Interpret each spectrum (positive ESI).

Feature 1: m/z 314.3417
57.0703   9 C4H9+ | 62.0606   5 C2H8NO+ | 67.0545   6 C5H7+ | 71.0858   7 C5H11+ | 81.0701   4 C6H9+ | 91.0543   5 | 92.0578   5 | 95.0856   12 C7H11+ | 109.1013   5 C8H13+ | 121.1009   5 | 135.1168   5 | 279.2318   17 | 280.2353   5 | 314.3417   100 C20H44NO+ (precursor)
Assignment: Tentative composition C20H44NO+. This scan alone may not settle the call. RT = 330 s

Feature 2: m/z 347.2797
57.0704   40 C4H9+ | 67.0546   28 C5H7+ | 69.0702   32 C5H9+ | 81.0701   60 C6H9+ | 83.0857   47 C6H11+ | 90.9768   39 | 95.0856   46 C7H11+ | 97.1013   31 C7H13+ | 109.1013   33 C8H13+ | 121.1013   100 C9H13+ | 135.1168   68 C10H15+ | 219.2110   76 C16H27+ | 237.2215   55 C16H29O+ | 311.2586   35 C19H35O3+ loss of 2 H2O
Assignment: Probably MG 16:0;O, C19H38O5, as [M+H]+. RT = 296 s

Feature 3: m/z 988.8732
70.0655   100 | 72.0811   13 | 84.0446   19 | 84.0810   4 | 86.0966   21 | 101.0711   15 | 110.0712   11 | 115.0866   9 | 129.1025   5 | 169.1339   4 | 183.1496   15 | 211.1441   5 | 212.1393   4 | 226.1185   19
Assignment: Small ions: 115.0866 C5H11N2O+, 110.0712 C5H8N3+, 101.0711 C4H9N2O+, 86.0966 C5H12N+, 84.0446 C4H6NO+, 72.0811 C4H10N+, 70.0655 C4H8N+. RT = 269 s

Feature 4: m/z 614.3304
67.0546   5 C5H7+ | 69.0703   5 C5H9+ | 81.0700   10 C6H9+ | 83.0856   10 C6H11+ | 95.0857   10 C7H11+ | 168.1631   5 | 202.9074   5 | 321.9297   5 | 334.8821   5 | 337.2739   100 C21H37O3+ | 338.2776   28 | 485.9226   5 | 510.1855   6 | 521.7115   5
Assignment: A weak lead: LPI 18:2, C27H49O12P, [M+NH4]+. Another ion of the same compound would help confirm this. RT = 283 s

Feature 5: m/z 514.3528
57.0704   15 C4H9+ | 79.0546   9 C6H7+ | 81.0702   13 C6H9+ | 89.0597   11 | 93.0699   11 C7H9+ | 107.0492   48 C7H7O+ | 128.9309   9 | 145.8983   8 | 149.0598   100 C9H9O2+ | 163.1117   16 C11H15O+ | 205.1224   57 C13H17O2+ | 219.1744   34 C15H23O+ | 229.1801   12 C13H25O3+ | 504.0812   9
Assignment: Ion C31H48NO5+, likely [M+NH4]+ of C31H44O5; structure open. RT = 402 s.
Structure candidates for C31H44O5 [M+NH4]+, most likely first: Cc1cc(CCC(=O)O)cc(C(C)(C)C)c1OC(=O)CCc1cc(C(C)(C)C)c(O)c(C(C)(C)C)c1, p=14% | something else, p=86%

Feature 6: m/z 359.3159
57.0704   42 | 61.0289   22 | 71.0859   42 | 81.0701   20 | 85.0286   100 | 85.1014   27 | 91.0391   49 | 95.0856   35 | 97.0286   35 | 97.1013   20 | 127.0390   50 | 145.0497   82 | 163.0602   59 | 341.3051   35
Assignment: Neutral losses: H2O to 341.3051. Small ions: 145.0497 C6H9O4+, 127.0390 C6H7O3+, 97.1013 C7H13+, 97.0286 C5H5O2+, 95.0856 C7H11+, 91.0391 C3H7O3+, 85.1014 C6H13+, 85.0286 C4H5O2+, 81.0701 C6H9+, 71.0859 C5H11+, 61.0289 C2H5O2+, 57.0704 C4H9+. RT = 414 s

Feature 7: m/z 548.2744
67.0546   18 C5H7+ | 79.0545   24 C6H7+ | 81.0700   17 C6H9+ | 91.0543   16 C7H7+ | 93.0700   19 C7H9+ | 95.0855   11 C7H11+ | 120.9662   100 | 145.9978   13 C2H6NNaO3P+ | 164.0083   40 C2H8NNaO4P+ | 195.0030   23 C3H9NaO6P+ | 407.2548   12 C25H36NaO3+ | 487.2211   12 C25H37NaO6P+ loss of C2H7NO | 505.2315   34 C25H39NaO7P+ loss of C2H5N | 506.2351   20
Assignment: Composition C27H44NNaO7P+; not identified further. Class: Glycerophospholipids. RT = 294 s

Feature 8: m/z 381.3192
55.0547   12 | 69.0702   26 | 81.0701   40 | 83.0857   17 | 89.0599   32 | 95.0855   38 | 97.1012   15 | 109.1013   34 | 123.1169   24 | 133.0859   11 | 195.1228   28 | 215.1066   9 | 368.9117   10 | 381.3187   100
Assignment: Small ions: 133.0859 C6H13O3+, 123.1169 C9H15+, 109.1013 C8H13+, 97.1012 C7H13+, 95.0855 C7H11+, 89.0599 C4H9O2+, 83.0857 C6H11+, 81.0701 C6H9+, 69.0702 C5H9+, 55.0547 C4H7+. RT = 440 s

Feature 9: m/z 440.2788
86.0965   10 C5H12N+ | 90.9767   11 | 125.0000   6 C2H6O4P+ | 146.0154   3 | 149.9557   2 | 158.9641   5 | 184.0734   100 C5H15NO4P+ | 185.0771   4 | 197.1906   3 | 203.9396   2 | 212.0191   2 | 305.0865   3 | 322.3438   3
Assignment: Ion C20H43NO7P+, likely [M+H]+ of C20H42NO7P; structure open. Class: Glycerophospholipids. RT = 245 s

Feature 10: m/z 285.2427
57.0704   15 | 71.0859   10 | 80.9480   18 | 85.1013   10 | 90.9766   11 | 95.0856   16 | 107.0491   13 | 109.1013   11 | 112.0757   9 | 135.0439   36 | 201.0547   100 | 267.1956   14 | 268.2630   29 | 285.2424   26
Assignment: Tentative composition C17H33O3+. The call may need more than this one scan. Much of the strong signal is not assigned to this ion. RT = 263 s

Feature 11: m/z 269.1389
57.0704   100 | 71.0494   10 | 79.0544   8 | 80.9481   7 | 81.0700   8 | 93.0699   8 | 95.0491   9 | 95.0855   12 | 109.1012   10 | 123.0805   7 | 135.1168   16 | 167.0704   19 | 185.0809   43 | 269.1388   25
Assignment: Tentative formulas, best first: C14H21O5+, score 0.58. If C14H21O5+: fragments: 185.0809 C9H13O4+, 167.0704 C9H11O3+, 135.1168 C10H15+, 123.0805 C8H11O+, 109.1012 C8H13+, 95.0855 C7H11+, 95.0491 C6H7O+, 93.0699 C7H9+, 81.0700 C6H9+, 79.0544 C6H7+, 71.0494 C4H7O+, 57.0704 C4H9+. RT = 230 s

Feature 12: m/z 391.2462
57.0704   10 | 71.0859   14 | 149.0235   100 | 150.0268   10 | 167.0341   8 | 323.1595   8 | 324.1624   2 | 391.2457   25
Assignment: Small ions: 71.0859 C5H11+, 57.0704 C4H9+. Tentative formulas, best first: C21H36NaO5+, score 0.13. RT = 296 s

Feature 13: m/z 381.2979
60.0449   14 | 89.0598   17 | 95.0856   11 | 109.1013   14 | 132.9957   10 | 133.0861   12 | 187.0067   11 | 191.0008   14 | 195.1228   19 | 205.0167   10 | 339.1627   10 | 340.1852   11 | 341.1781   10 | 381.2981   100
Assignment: Composition C21H42NaO4+; not identified further. Another ion of the same compound would help confirm this. RT = 414 s

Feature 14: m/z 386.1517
83.0856   2 | 91.0542   2 | 119.0853   2 | 233.0370   2 | 267.1629   3 | 285.1738   20 | 286.1768   2 | 303.1842   7 | 327.0782   100 C18H16O4P+ loss of C3H9N | 328.0813   25 | 341.2001   2 | 369.1252   28 C21H22O4P+ loss of NH3 | 370.1288   8
Assignment: [M+NH4]+ of C21H21O4P; best candidate, uncertain: 2-Isopropylphenyl diphenyl phosphate, CC(C)c1ccccc1OP(=O)(Oc1ccccc1)Oc1ccccc1. Class: Organic phosphoric acids and derivatives. RT = 350 s.
Structure candidates for C21H21O4P [M+NH4]+, most likely first: 2-Isopropylphenyl diphenyl phosphate, CC(C)c1ccccc1OP(=O)(Oc1ccccc1)Oc1ccccc1, p=53% | diphenyl (4-propan-2-ylphenyl) phosphate, CC(C)c1ccc(OP(=O)(Oc2ccccc2)Oc2ccccc2)cc1, p=4% | something else, p=43%

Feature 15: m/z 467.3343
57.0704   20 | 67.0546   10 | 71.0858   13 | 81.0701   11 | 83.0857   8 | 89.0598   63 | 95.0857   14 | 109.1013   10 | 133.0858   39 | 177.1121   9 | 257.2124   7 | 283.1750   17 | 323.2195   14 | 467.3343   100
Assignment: Small ions: 133.0858 C6H13O3+, 109.1013 C8H13+, 95.0857 C7H11+, 89.0598 C4H9O2+, 83.0857 C6H11+, 81.0701 C6H9+, 71.0858 C5H11+, 67.0546 C5H7+, 57.0704 C4H9+. Tentative formulas, best first: C25H48NaO6+, score 0.10. RT = 405 s

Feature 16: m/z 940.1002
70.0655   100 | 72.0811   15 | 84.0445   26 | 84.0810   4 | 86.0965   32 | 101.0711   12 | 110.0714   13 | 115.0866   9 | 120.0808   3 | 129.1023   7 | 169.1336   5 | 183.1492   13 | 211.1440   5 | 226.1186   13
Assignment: Small ions: 169.1336 C9H17N2O+, 129.1023 C6H13N2O+, 115.0866 C5H11N2O+, 110.0714 C5H8N3+, 101.0711 C4H9N2O+, 86.0965 C5H12N+, 84.0445 C4H6NO+, 72.0811 C4H10N+, 70.0655 C4H8N+. RT = 231 s

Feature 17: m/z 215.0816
67.0546   9 C5H7+ | 80.0497   62 C5H6N+ | 80.9481   17 | 81.0337   100 C5H5O+ | 95.0856   17 | 107.0855   11 | 109.1012   8 | 111.0441   16 C6H7O2+ | 155.0703   18 | 160.0759   9 C10H10NO+ loss of C2HNO | 173.0810   17 | 175.0866   14 | 188.0706   11 C11H10NO2+ loss of HCN | 215.0817   66 C12H11N2O2+ (precursor)
Assignment: Composition C12H11N2O2+; not identified further. This scan alone may not settle the call. RT = 556 s

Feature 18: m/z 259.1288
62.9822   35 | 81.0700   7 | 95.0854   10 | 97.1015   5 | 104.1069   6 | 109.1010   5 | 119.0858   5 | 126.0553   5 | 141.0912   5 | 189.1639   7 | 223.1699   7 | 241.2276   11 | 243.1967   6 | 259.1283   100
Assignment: Small ions: 141.0912 C8H13O2+, 126.0553 C6H8NO2+, 119.0858 C9H11+, 109.1010 C8H13+, 104.1069 C5H14NO+, 97.1015 C7H13+, 95.0854 C7H11+, 81.0700 C6H9+. RT = 251 s

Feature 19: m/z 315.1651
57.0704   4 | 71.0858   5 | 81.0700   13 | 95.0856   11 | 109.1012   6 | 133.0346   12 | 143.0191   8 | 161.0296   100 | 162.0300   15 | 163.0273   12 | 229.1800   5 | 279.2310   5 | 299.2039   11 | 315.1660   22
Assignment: Small ions: 109.1012 C8H13+, 95.0856 C7H11+, 81.0700 C6H9+, 71.0858 C5H11+. RT = 268 s

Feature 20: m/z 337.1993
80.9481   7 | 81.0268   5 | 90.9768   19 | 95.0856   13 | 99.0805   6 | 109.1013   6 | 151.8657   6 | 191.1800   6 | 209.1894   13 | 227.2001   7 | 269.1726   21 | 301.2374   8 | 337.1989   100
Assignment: Small ions: 109.1013 C8H13+, 99.0805 C6H11O+, 95.0856 C7H11+. RT = 273 s

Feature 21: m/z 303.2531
69.0702   47 C5H9+ | 71.0858   14 C5H11+ | 85.1013   9 C6H13+ | 90.9767   30 | 95.0855   22 C7H11+ | 111.1168   100 C8H15+ | 116.9392   7 | 177.1860   7 | 193.8869   8 | 199.1692   9 C12H23O2+ | 208.8832   16 | 211.2063   7 C14H27O+ loss of C3H8O3 | 232.9936   9 | 285.2416   12
Assignment: A weak lead: MG 14:0, C17H34O4, [M+H]+. RT = 586 s

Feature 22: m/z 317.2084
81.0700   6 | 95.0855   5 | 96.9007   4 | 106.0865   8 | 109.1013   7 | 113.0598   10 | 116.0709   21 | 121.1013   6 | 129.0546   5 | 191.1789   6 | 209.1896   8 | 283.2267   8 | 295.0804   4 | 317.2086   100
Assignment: Tentative composition C18H30NaO3+. Another ion of the same compound would help confirm this. RT = 314 s

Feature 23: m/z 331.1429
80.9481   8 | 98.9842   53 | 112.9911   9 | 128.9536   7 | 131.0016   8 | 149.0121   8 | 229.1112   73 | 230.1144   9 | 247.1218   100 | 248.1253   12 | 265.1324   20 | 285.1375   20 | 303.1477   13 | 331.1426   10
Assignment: Neutral losses: CO to 303.1477, CH2O2 to 285.1375. RT = 268 s

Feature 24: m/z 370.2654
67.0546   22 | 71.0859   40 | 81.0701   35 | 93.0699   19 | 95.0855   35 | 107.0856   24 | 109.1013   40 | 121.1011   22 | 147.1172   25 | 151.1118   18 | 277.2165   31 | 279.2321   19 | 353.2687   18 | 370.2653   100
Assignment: Small ions: 151.1118 C10H15O+, 147.1172 C11H15+, 121.1011 C9H13+, 109.1013 C8H13+, 107.0856 C8H11+, 95.0855 C7H11+, 93.0699 C7H9+, 81.0701 C6H9+, 71.0859 C5H11+, 67.0546 C5H7+. RT = 307 s

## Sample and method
Source: Homo sapiens
Acquired on: Q Exactive
This injection: material: human milk
